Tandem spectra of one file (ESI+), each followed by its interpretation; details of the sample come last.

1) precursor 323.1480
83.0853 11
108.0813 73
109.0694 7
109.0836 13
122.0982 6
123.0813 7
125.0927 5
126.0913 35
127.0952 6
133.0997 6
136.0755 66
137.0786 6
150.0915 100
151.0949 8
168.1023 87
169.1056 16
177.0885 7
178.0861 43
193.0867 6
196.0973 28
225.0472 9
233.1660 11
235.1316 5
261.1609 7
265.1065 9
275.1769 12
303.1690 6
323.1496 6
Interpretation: Ion formula probably C15H24NaO6+. The call may need more than this one scan. Some main peaks are unassigned, so the spectrum may be mixed. RT 239 s.

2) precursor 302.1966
81.0703 15 C6H9+
84.0808 6 C5H10N+
102.0916 100 C5H12NO+
103.0956 8
123.1172 38 C9H15+
128.1078 7 C7H14NO+
302.1952 22 precursor
Interpretation: [M+H]+ of C15H27NO5; best candidate, uncertain: CC1(C)CC(OC(=O)CCC(=O)O)CC(C)(C)N1CCO. (p = 0.66). RT 61 s.
Structure candidates for C15H27NO5 [M+H]+, most likely first: CC1(C)CC(OC(=O)CCC(=O)O)CC(C)(C)N1CCO, p=0.66; CC1(C)CC(O)CC(C)(C)N1CCOC(=O)CCC(=O)O, p=0.05; CCON1C(C)(C)CC(OC(=O)CCC(=O)O)CC1(C)C, p=0.04; CC(O)N1C(C)(C)CC(OC(=O)CCC(=O)O)CC1(C)C, p=0.03; something else, p=0.22

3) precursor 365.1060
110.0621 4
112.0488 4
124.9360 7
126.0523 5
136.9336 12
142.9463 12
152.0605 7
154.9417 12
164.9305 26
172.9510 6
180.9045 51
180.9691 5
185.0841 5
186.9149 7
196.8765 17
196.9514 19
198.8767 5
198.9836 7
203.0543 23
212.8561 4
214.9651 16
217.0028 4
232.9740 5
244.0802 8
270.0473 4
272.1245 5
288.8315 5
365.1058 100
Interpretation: Ion formula probably C12H22NaO11+. Some main peaks are unassigned, so the spectrum may be mixed. RT 15 s.

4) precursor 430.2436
95.0850 5 C7H11+
99.0449 9 C5H7O2+
102.0945 10
103.0498 10
107.0514 5
115.0397 11 C5H7O3+
123.0423 4
123.1164 24 C9H15+
159.0643 27
160.0746 6
173.0964 5 C12H13O+
176.0890 5
209.0793 7
216.1234 100 C10H18NO4+
217.1287 19
241.0688 5
242.1387 8 C12H20NO4+
245.0719 5
249.0911 6
263.0765 10 C10H15O8+
265.0903 10
273.1269 5
293.0776 5
296.0700 6
341.0683 5
367.0433 5
373.2068 5
385.0594 4
Interpretation: Ion formula probably C21H36NO8+. This scan alone may not settle the call. (p = 0.77). RT 212 s.

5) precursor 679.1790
267.1017 5 C17H15O3+
311.0927 4 C18H15O5+
351.0846 100 C18H16NaO6+
352.0871 20
353.0971 13
369.0961 8
Interpretation: Ion formula probably C36H32NaO12+. (p = 0.58). RT 211 s.

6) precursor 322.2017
83.0485 4 C5H7O+
91.0537 5 C7H7+
124.0784 13
126.0951 4
131.0013 6
136.0769 29 C8H10NO+
140.0657 4
145.0286 4 C9H5O2+
149.0101 4
164.0705 100 C9H10NO2+
165.0690 7
176.1447 9 C12H18N+
179.0035 5
182.0802 17
204.1385 28 C13H18NO+
205.1427 5
220.1298 4
222.1497 12 C13H20NO2+
235.1288 6
265.1051 7
279.1702 5
287.0434 12
320.1882 5
322.2008 15 precursor
Interpretation: Ion formula probably C18H28NO4+. This scan alone may not settle the call. (p = 0.76). RT 193 s.

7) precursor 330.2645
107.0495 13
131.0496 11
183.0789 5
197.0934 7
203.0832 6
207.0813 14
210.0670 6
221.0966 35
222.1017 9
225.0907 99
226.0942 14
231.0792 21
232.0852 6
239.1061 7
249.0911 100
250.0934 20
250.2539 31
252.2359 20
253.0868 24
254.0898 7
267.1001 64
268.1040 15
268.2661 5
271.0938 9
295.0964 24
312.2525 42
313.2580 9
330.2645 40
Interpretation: Ion formula probably C18H36NO4+. Some main peaks are unassigned, so the spectrum may be mixed. RT 221 s.

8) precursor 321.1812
83.0870 14
108.0815 100 C7H10N+
109.0859 7
122.0967 5 C8H12N+
123.0407 5
126.0928 25
133.0654 5 C9H9O+
136.0760 68 C8H10NO+
150.0921 85 C9H12NO+
151.0961 9
159.1169 5 C12H15+
168.1018 72 C9H14NO2+
169.1015 12 C13H13+
178.0878 25
188.1081 5 C12H14NO+
193.0844 4
196.0982 13 C10H14NO3+
207.0338 4
209.0761 6
221.0711 5
223.0680 6
233.1646 11 C14H21N2O+ loss of C3H4O3
241.0728 5
246.0414 4
261.1611 5 C15H21N2O2+ loss of C2H4O2
275.1704 6
276.0571 4
Interpretation: Ion C17H25N2O4+, likely [M+H]+ of C17H24N2O4; structure open. (p = 0.88). RT 240 s.

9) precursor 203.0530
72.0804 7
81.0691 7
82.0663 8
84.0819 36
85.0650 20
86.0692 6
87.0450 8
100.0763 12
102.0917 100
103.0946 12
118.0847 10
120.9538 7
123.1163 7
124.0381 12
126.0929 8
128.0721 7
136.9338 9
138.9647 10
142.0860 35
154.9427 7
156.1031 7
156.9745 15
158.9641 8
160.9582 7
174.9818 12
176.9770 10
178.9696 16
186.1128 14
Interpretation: Likely inorganic or metal-containing ion. This scan alone may not settle the call. (p = 0.78). RT 17 s.

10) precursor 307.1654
91.0549 7 C7H7+
93.0679 4
107.0513 5
123.0692 5
126.0938 8
136.0758 69 C8H10NO+
137.0787 6
138.0917 51 C8H12NO+
139.0915 4
147.0821 5
148.1130 4 C10H14N+
149.0944 4
163.1148 5
164.0707 100 C9H10NO2+
165.0740 17
166.0874 7 C9H12NO2+
210.0662 10
215.0408 5
221.0953 4
237.0889 5
247.0748 42
249.1125 4 C14H17O4+ loss of C2H6N2
265.0859 11
275.0667 5
Interpretation: Composition C16H23N2O4+; not identified further. This scan alone may not settle the call. (p = 0.97). RT 210 s.

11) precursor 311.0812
92.0499 16 C6H6N+ from *c1ccc(N)cc1
108.0446 42 C6H6NO+
127.0503 4 C5H7N2O2+
141.0534 4
154.0616 11 C6H8N3O2+ from *Nc1cc(OC)nc(OC)n1
155.0686 7
156.0114 35 C6H6NO2S+ from *S(=O)(=O)c1ccc(N)cc1
156.0769 100 C6H10N3O2+ from *Nc1cc(OC)nc(OC)n1
157.0797 7
173.0583 9
218.0230 8 C6H8N3O4S+ from *S(=O)(=O)Nc1cc(OC)nc(OC)n1
230.0797 5
245.1032 11 C12H13N4O2+ loss of H2O2S
311.0805 14 precursor
Interpretation: [M+H]+ of C12H14N4O4S, probably Sulfadimethoxine, COc1cc(NS(=O)(=O)c2ccc(N)cc2)nc(OC)n1. (p = 0.79). RT 235 s.
Structure candidates for C12H14N4O4S [M+H]+, most likely first: Sulfadimethoxine, COc1cc(NS(=O)(=O)c2ccc(N)cc2)nc(OC)n1, p=0.79; sulphamoprine, COc1cc(OC)nc(NS(=O)(=O)c2ccc(N)cc2)n1, p=0.09; Sulfadoxine, COc1ncnc(NS(=O)(=O)c2ccc(N)cc2)c1OC, p=0.05; something else, p=0.07

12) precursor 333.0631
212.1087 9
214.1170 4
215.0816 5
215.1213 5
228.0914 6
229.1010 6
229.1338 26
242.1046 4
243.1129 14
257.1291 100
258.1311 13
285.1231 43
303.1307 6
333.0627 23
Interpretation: Composition C12H14N4NaO4S+; not identified further. This ion alone may not settle the call. Some main peaks are unassigned, so the spectrum may be mixed. RT 235 s.

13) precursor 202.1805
84.0808 23 C5H10N+
85.0658 14 C5H9O+
102.0918 100 C5H12NO+
103.0942 5
123.1171 8 C9H15+ loss of C2H9NO2
142.0872 11
156.9760 6
174.9856 10
202.1799 25 precursor
Interpretation: [M+H]+ of C11H23NO2; best candidate, uncertain: 4-Hydroxy-1-(2-hydroxyethyl)-2,2,6,6-tetramethylpiperidine, CC1(C)CC(O)CC(C)(C)N1CCO. (p = 0.51). RT 16 s.
Structure candidates for C11H23NO2 [M+H]+, most likely first: 4-Hydroxy-1-(2-hydroxyethyl)-2,2,6,6-tetramethylpiperidine, CC1(C)CC(O)CC(C)(C)N1CCO, p=0.51; 1-(2-hydroxyethyl)-2,2,5,5-tetramethylpiperidin-4-ol, CC1(C)CN(CCO)C(C)(C)CC1O, p=0.03; something else, p=0.46

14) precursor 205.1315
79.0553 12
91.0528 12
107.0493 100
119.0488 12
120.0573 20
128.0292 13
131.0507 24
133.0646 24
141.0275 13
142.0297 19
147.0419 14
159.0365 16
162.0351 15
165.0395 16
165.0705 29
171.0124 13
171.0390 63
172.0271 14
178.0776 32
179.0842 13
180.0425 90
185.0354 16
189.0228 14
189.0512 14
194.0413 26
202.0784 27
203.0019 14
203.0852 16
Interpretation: Ion formula probably C10H18N2NaO+. This ion alone may not settle the call. Some main peaks are unassigned, so the spectrum may be mixed. RT 224 s.

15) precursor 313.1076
117.0688 9
145.0638 14
149.0606 10 C9H9O2+
157.0655 18 C11H9O+
165.0703 14 C13H9+
169.0646 10 C12H9O+
178.0791 10
179.0852 20 C14H11+
181.0654 15 C13H9O+
183.0808 15 C13H11O+
193.1031 19
194.0733 17 C14H10O+•
195.0800 19 C14H11O+
197.0940 9
202.0776 13 C16H10+•
203.0850 19 C16H11+
207.0805 100 C15H11O+
208.0864 32
209.0977 23
211.0731 12
221.0967 63 C16H13O+ loss of C2H4O4
222.1012 14
225.0944 14
231.0837 23
235.0782 17
249.0902 33
253.0881 15
267.1024 16 C17H15O3+ loss of CH2O2
Interpretation: Ion C18H17O5+, likely [M+H]+ of C18H16O5; structure open. (p = 0.85). RT 171 s.

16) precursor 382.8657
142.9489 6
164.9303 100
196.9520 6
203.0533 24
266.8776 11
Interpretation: Likely inorganic or metal-containing ion. (p = 0.80). RT 15 s.

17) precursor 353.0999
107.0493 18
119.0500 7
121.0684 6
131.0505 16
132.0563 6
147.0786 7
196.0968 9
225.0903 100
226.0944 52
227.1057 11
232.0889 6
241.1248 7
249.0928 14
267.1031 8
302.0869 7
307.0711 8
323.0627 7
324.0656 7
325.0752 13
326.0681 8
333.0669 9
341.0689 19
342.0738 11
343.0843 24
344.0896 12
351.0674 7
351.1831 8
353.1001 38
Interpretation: Ion formula probably C18H18NaO6+. This ion alone may not settle the call. RT 218 s.

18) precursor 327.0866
123.0455 10
195.0826 5
207.0788 10
211.0751 10 C14H11O2+
219.0819 11
221.0637 5
225.0893 6
235.0759 13 C16H11O2+ loss of C2H4O4
237.0940 7
247.0740 4
253.0833 8
263.0707 100 C17H11O3+ loss of CH2O2 + H2O
264.0781 8
265.0833 6
270.1703 6
279.0619 6
281.0818 29 C17H13O4+ loss of CH2O2
282.0843 5
291.0591 6
309.0754 6 C18H13O5+ loss of H2O
310.0779 4
325.2016 5
Interpretation: Ion C18H15O6+, likely [M+H]+ of C18H14O6; structure open. This scan alone may not settle the call. (p = 0.73). RT 179 s.

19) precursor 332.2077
100.0760 8 C5H10NO+
101.0592 10 C5H9O2+
112.0767 5 C6H10NO+
119.0845 6
133.1005 5 C10H13+
137.0967 20 C9H13O+
138.0979 4
154.1233 6 C9H16NO+
172.1320 8
236.1646 22 C14H22NO2+ loss of C2H8O4
272.1853 100 C14H26NO4+ loss of C2H4O2
273.1883 20
332.2075 20 precursor
Interpretation: Ion C16H30NO6+, likely [M+H]+ of C16H29NO6; structure open. (p = 0.76). RT 185 s.

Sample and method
Species: Rhinoceros unicornis
MS platform: maXis
Study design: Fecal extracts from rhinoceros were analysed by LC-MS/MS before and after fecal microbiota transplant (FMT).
Material: feces
Extract: methanol
Method: maXis C18 UHPLC positive
Dataset: SD Zoo - Rhino FMT - Maxis
